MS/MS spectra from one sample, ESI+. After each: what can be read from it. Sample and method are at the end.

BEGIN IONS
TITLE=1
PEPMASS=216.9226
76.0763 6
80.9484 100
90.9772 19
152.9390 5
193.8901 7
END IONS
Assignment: Reads as inorganic or metal-containing ion. (p = 0.80). RT 0.6 min.

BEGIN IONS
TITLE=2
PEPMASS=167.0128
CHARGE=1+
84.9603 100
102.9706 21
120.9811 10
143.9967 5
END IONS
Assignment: Reads as inorganic or metal-containing ion. (p = 0.80). RT 0.6 min.

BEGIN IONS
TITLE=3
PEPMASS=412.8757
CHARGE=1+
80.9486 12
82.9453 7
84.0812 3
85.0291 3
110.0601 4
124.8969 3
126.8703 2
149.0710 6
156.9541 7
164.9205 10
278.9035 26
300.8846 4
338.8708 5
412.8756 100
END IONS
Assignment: Reads as inorganic or metal-containing ion. (p = 0.65). RT 0.6 min.

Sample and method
Source given for the study: environmental samples
Instrument: Q Exactive
This injection: setting: coastal seawater pier; dose: 1 ng; material: seawater extracted on PPL resin; storage ph: 7; time: 20 h; treatment: xenobiotic mix spike
Dataset: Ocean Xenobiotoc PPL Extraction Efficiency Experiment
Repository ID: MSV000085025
